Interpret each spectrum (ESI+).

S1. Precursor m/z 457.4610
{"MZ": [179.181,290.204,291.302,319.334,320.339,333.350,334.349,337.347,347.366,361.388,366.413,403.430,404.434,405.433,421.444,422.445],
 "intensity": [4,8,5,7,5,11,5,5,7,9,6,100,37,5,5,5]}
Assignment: Losses from the precursor: 3 H2O to 403.430. Tentative composition C29H61O3+. (p = 0.56). tR 595 s.

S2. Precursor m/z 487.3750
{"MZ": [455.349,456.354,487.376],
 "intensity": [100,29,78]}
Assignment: Losses from the precursor: CH4O to 455.349. Tentative composition C31H51O4+. This scan alone may not settle the call. tR 599 s.

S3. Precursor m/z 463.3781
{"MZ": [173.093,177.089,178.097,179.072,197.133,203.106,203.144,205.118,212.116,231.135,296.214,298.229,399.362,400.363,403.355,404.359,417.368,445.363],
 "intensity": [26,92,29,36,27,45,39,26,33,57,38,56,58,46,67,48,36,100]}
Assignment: Losses from the precursor: CH2O2 + H2O to 399.362. Peaks explained: 399.362 C28H47O+, 203.144 C14H19O+, 203.106 C13H15O2+, 197.133 C15H17+. Tentative composition C29H51O4+. Some main peaks are unassigned, so the spectrum may be mixed. tR 596 s.

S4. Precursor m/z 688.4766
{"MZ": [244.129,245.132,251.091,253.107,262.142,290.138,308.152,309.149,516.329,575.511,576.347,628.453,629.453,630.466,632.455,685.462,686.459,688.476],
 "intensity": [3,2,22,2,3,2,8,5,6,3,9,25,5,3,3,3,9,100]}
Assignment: Tentative composition C38H67NNaO8+. This scan alone may not settle the call. (p = 0.75). tR 583 s.

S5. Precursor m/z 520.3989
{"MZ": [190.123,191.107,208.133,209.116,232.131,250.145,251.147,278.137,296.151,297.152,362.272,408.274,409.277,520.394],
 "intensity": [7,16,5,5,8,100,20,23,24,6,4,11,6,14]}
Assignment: Tentative composition C31H54NO5+. This scan alone may not settle the call. tR 580 s.

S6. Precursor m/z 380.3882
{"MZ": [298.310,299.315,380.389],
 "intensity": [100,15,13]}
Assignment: Likely formula C25H49NO ([M+H]+, ion C25H50NO+). (p = 0.74). tR 596 s.

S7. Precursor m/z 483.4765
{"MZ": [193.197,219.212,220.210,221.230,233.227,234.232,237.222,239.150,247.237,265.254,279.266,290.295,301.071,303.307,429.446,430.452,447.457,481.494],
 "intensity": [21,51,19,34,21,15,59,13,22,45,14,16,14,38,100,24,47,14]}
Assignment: Losses from the precursor: 3 H2O to 429.446. Fragments: 447.457 C31H59O+, 429.446 C31H57+, 237.222 C16H29O+, 233.227 C17H29+. Tentative composition C31H63O3+. tR 591 s.

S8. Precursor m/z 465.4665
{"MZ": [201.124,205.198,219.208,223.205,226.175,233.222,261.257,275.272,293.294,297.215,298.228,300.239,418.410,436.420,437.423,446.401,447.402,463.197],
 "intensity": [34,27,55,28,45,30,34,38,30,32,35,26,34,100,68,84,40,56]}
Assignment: Tentative composition C31H61O2+. This scan alone may not settle the call. Some main peaks are unassigned, so the spectrum may be mixed. tR 590 s.

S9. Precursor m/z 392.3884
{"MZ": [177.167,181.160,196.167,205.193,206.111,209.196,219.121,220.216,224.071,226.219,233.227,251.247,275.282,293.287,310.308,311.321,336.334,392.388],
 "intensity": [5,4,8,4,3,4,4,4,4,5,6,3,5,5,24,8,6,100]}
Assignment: Tentative composition C26H50NO+. This scan alone may not settle the call. tR 588 s.

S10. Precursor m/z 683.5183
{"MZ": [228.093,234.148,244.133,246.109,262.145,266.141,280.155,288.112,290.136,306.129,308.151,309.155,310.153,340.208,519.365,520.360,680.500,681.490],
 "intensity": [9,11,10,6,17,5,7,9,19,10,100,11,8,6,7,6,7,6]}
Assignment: Tentative composition C38H71N2O8+. This ion alone may not settle the call. (p = 0.74). tR 586 s.

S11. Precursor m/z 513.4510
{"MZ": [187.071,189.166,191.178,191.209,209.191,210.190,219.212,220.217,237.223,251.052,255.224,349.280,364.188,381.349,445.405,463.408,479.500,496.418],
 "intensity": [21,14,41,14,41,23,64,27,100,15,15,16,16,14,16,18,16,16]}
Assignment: Main product ions: 445.405 C30H53O2+, 381.349 C28H45+. Ion formula C31H61O5+; adduct and structure open. tR 594 s.

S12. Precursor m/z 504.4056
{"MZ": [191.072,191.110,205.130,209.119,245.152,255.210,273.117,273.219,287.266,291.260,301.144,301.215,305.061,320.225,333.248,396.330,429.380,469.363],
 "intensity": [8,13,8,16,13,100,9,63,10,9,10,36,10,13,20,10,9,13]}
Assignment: Tentative composition C31H54NO4+. tR 584 s.

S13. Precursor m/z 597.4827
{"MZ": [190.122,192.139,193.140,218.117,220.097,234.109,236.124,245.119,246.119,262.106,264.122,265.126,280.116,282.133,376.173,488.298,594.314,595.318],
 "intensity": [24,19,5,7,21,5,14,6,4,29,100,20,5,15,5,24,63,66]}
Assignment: Tentative composition C34H65N2O6+. This ion alone may not settle the call. (p = 0.73). tR 587 s.

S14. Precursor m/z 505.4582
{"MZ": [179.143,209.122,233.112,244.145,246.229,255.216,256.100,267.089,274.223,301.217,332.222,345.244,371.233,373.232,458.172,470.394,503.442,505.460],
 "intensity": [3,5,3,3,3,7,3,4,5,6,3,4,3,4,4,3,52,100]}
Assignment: Tentative composition C31H62NaO3+. This ion alone may not settle the call. tR 592 s.

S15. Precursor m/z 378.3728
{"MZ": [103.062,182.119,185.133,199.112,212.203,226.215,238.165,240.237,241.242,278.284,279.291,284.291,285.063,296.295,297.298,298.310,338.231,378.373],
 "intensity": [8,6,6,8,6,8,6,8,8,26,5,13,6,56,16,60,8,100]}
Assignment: Tentative formulas, best first: C25H48NO+ 0.56. Top candidate: [M+H]+ of C25H47NO. Under C25H48NO+: main product ions: 298.310 C19H40NO+, 296.295 C19H38NO+, 278.284 C19H36N+. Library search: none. tR 594 s.

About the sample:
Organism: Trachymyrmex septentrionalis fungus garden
MS platform: maXis
Method: C18 reversed phase, ESI, maXis Q-TOF
Material: fungus garden
Extract: dichloromethane/methanol
Title: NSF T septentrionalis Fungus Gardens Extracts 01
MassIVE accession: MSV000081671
